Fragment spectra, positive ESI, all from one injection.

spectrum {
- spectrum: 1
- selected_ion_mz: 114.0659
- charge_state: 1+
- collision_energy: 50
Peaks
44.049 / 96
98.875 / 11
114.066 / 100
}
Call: Likely Creatinine, CN1CC(=O)NC1=N (C4H7N3O, [M+H]+). A better scan would help confirm this. Estimated probability 0.74. Eluted at 3.0 min.
Possible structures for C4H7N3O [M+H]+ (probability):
  Creatinine, CN1CC(=O)NC1=N (0.74)
  something else (0.26)
Assigned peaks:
  44.049 C2H6N+ loss of C2H2N2O
  114.066 C4H8N3O+ precursor

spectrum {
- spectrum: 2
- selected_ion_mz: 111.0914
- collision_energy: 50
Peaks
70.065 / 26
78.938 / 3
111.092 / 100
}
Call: The ion is C6H11N2+. A better scan would help confirm this. Estimated probability 0.97. Eluted at 3.0 min.
Assigned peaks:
  70.065 C4H8N+ loss of C2H3N
  111.092 C6H11N2+ precursor

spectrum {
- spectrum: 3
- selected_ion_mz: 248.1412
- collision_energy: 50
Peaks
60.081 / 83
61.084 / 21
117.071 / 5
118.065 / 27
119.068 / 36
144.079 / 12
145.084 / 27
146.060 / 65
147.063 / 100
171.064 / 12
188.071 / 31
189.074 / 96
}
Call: Fragments with one fitting formula: 118.065 C8H8N+, 60.081 C3H10N+. No confident formula. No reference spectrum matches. The spectrum may be mixed. Eluted at 3.0 min.

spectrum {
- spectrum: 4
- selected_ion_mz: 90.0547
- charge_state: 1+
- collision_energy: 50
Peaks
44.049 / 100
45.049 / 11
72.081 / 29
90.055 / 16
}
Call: [M+H]+ of C3H7NO2; best candidate, uncertain: Alanine, CC(N)C(=O)O. Class: Carboxylic acids and derivatives. Estimated probability 0.51. Eluted at 3.0 min.
Possible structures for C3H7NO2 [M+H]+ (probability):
  Alanine, CC(N)C(=O)O (0.51)
  Sarcosine, CNCC(=O)O (0.13)
  something else (0.36)
Assigned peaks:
  44.049 C2H6N+ loss of CH2O2
  90.055 C3H8NO2+ precursor

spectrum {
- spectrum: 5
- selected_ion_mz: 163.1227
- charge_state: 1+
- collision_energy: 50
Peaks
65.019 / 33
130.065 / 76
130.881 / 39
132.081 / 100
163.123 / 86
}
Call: Likely Metanicotine, CNCCC=Cc1cccnc1 (C10H14N2, [M+H]+). Eluted at 3.0 min.

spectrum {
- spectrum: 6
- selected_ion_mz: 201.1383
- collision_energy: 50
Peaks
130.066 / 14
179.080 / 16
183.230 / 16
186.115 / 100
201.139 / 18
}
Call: C13H17N2+; most likely C13H16N2 as [M+H]+. No structure assigned. Estimated probability 0.83. Eluted at 3.0 min.
Possible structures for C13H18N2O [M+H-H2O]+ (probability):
  5-MeO-DMT, COc1ccc2[nH]cc(CCN(C)C)c2c1 (0.15)
  something else (0.85)
Assigned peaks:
  130.066 C9H8N+ loss of C4H9N
  186.115 C12H14N2+•
  201.139 C13H17N2+ precursor

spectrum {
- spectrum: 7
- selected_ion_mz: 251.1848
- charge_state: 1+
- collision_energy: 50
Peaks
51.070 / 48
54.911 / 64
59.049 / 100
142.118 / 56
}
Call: Ion formula probably C12H27O5+. Much of the strong signal is not assigned to this ion. Eluted at 2.9 min.

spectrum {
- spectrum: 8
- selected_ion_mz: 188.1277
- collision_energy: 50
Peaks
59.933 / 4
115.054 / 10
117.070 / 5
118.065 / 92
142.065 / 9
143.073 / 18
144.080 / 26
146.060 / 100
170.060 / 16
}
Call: The ion is C9H18NO3+. A better scan would help confirm this. Much of the strong signal is not assigned to this ion. The spectrum may be mixed. Eluted at 2.9 min.

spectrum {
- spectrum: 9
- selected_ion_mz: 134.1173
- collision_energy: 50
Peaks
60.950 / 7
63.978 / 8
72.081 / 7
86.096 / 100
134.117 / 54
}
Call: C6H16NO2+; most likely C6H15NO2 as [M+H]+. No structure assigned. Estimated probability 0.85. Eluted at 2.9 min.
Assigned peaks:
  72.081 C4H10N+ loss of C2H6O2
  86.096 C5H12N+ loss of CH4O2
  134.117 C6H16NO2+ precursor

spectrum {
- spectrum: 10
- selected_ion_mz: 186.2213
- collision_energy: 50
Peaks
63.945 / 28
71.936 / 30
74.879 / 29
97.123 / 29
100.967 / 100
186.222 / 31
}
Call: Ion formula probably C12H28N+. Much of the strong signal is not assigned to this ion. The spectrum may be mixed. Eluted at 2.9 min.

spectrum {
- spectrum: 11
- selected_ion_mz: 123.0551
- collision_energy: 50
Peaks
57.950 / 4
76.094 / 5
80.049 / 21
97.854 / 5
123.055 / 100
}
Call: C6H7N2O+; most likely C6H6N2O as [M+H]+. No structure assigned. Estimated probability 0.86. Eluted at 2.9 min.
Possible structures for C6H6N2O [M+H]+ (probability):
  Nicotinamide, NC(=O)c1cccnc1 (0.43)
  4H-pyrrolo[1,2-e][1,2,5]oxadiazine, C1=NOc2cccn2C1 (0.12)
  Isonicotinamide, NC(=O)c1ccncc1 (0.08)
  something else (0.37)
Assigned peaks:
  80.049 C5H6N+ loss of HNCO
  123.055 C6H7N2O+ precursor

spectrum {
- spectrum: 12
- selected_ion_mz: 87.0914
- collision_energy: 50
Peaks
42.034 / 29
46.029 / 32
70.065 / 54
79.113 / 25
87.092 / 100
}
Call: C4H11N2+; most likely C4H10N2 as [M+H]+. No structure assigned. Estimated probability 0.88. Eluted at 3.0 min.
Assigned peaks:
  42.034 C2H4N+ loss of C2H7N
  70.065 C4H8N+ loss of NH3
  87.092 C4H11N2+ precursor

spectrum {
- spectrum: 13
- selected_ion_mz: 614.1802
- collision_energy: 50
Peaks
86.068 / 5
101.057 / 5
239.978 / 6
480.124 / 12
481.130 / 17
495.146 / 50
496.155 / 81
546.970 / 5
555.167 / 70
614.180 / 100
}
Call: Formula candidates: C37H28NO8+ (83% of fragment height). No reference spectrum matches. Eluted at 3.0 min.

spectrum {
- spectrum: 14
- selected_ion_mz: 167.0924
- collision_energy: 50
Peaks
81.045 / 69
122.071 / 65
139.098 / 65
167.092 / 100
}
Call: [M+H]+ of C7H10N4O; best candidate, uncertain: 4-amino-5-formamidomethyl-2-methylpyrimidine, Cc1ncc(CNC=O)c(N)n1. Estimated probability 0.65. Eluted at 3.0 min.
Possible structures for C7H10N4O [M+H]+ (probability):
  4-amino-5-formamidomethyl-2-methylpyrimidine, Cc1ncc(CNC=O)c(N)n1 (0.65)
  something else (0.35)
Assigned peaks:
  81.045 C4H5N2+ loss of C3H6N2O
  122.071 C6H8N3+ loss of CH3NO
  139.098 C6H11N4+ loss of CO
  167.092 C7H11N4O+ precursor

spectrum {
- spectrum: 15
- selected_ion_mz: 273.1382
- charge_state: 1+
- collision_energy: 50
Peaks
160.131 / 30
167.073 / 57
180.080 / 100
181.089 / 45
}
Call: Ion formula probably C19H17N2+. A better scan would help confirm this. Estimated probability 0.88. Eluted at 3.0 min.
Possible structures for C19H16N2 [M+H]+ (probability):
  N,N'-diphenylbenzenecarboximidamide, c1ccc(N=C(Nc2ccccc2)c2ccccc2)cc1 (0.22)
  N-(benzhydrylideneamino)aniline, c1ccc(NN=C(c2ccccc2)c2ccccc2)cc1 (0.06)
  something else (0.72)
Assigned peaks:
  167.073 C12H9N+•
  180.080 C13H10N+ loss of C6H7N
  181.089 C13H11N+•

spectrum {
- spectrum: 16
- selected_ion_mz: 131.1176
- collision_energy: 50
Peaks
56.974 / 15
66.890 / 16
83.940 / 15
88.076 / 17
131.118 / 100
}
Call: C6H15N2O+; most likely C6H14N2O as [M+H]+. No structure assigned. Eluted at 3.0 min.

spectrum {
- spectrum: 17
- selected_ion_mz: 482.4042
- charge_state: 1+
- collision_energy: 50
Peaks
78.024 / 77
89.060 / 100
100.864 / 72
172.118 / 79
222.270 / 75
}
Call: Ion formula probably C25H56NO7+. A better scan would help confirm this. Much of the strong signal is not assigned to this ion. Eluted at 3.0 min.

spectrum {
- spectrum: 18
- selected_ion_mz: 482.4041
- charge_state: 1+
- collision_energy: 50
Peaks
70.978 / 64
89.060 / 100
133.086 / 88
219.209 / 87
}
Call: C25H56NO7+; most likely C25H52O7 as [M+NH4]+. No structure assigned. A better scan would help confirm this. Estimated probability 0.83. Eluted at 2.9 min.
Possible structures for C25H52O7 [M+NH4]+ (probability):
  CCCCCCCCCCCCCOCCOCCOCCOCCOCCOCCO (0.23)
  CC(C)CCCCCCCCCCOCCOCCOCCOCCOCCOCCO (0.04)
  something else (0.73)

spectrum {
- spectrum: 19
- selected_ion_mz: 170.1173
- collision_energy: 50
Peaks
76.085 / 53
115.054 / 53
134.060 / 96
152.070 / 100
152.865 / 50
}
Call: Ion formula probably C9H16NO2+. Much of the strong signal is not assigned to this ion. The spectrum may be mixed. Eluted at 3.0 min.

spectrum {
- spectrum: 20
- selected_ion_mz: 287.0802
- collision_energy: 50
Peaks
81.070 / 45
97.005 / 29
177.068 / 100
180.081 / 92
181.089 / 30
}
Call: C9H21O6P2+; most likely C9H20O6P2 as [M+H]+. No structure assigned. Estimated probability 0.70. Eluted at 2.9 min.
Possible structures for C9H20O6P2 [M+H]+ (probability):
  CCC1(COP(C)(=O)OC)COP(C)(=O)OC1 (0.38)
  something else (0.62)
Assigned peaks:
  81.070 C6H9+
  97.005 CH6O3P+ loss of C8H15O3P
  177.068 C7H14O3P+ loss of C2H7O3P

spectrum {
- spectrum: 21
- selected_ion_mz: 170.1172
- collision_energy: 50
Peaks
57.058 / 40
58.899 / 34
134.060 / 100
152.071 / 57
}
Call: The ion is C9H16NO2+. Much of the strong signal is not assigned to this ion. The spectrum may be mixed. Eluted at 2.9 min.

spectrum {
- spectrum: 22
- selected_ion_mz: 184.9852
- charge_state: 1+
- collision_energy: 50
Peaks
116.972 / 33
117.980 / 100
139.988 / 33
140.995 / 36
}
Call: Likely inorganic or metal-containing ion. A better scan would help confirm this. Estimated probability 0.78. Eluted at 3.0 min.

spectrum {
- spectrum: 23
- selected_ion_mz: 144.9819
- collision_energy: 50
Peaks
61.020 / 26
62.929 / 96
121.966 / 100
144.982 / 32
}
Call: Likely inorganic or metal-containing ion. A better scan would help confirm this. Estimated probability 0.78. Eluted at 3.0 min.

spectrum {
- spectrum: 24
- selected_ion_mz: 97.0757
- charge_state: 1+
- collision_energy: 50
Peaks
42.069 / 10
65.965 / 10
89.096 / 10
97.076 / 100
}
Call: Ion formula probably C5H9N2+. Eluted at 2.9 min.

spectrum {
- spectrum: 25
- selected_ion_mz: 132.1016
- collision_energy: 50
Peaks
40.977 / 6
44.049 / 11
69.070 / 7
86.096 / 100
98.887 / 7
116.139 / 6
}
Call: Likely Leucine, CC(C)CC(N)C(=O)O or a close isomer (C6H13NO2, [M+H]+). Class: Carboxylic acids and derivatives. Estimated probability 0.81. Eluted at 2.9 min.
Possible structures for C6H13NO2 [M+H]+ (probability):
  Leucine, CC(C)CC(N)C(=O)O (0.81)
  something else (0.19)
Assigned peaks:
  44.049 C2H6N+ loss of C4H8O2
  69.070 C5H9+ loss of CH5NO2
  86.096 C5H12N+ loss of CH2O2

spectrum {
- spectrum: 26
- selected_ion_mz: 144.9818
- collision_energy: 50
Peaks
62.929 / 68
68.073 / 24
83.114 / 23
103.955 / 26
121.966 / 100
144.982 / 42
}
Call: Likely inorganic or metal-containing ion. Estimated probability 0.65. Eluted at 2.9 min.

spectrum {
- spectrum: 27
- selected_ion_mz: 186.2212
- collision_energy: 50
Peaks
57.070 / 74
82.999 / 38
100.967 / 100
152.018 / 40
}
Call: Ion formula probably C12H28N+. Much of the strong signal is not assigned to this ion. The spectrum may be mixed. Eluted at 3.0 min.

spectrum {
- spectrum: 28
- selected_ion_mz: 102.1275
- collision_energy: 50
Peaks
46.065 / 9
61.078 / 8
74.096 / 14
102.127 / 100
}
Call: C6H16N+; most likely C6H15N as [M+H]+. No structure assigned. Class: Organonitrogen compounds. Estimated probability 0.84. Eluted at 2.9 min.
Possible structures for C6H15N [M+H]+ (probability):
  Triethylamine, CCN(CC)CC (0.48)
  hexylamine, CCCCCCN (0.07)
  something else (0.45)
Assigned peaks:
  46.065 C2H8N+ loss of C4H8
  74.096 C4H12N+ loss of C2H4
  102.127 C6H16N+ precursor

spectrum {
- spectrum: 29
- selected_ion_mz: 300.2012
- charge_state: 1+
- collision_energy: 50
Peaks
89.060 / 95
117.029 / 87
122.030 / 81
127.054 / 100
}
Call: Ion formula probably C12H30NO7+. Another ion of the same compound would help confirm this. Estimated probability 0.73. Eluted at 3.0 min.
Assigned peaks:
  89.060 C4H9O2+
  127.054 C10H7+ loss of C2H23NO7

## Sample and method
MS platform: Thermo Orbitrap Exploris 240
Sample metadata: run type: pooled QC; chromatography: HILIC; Atlantis Premier BEH Z-HILIC (100 x 2.1mm, 1.7um); material: Red blood cells
Dataset: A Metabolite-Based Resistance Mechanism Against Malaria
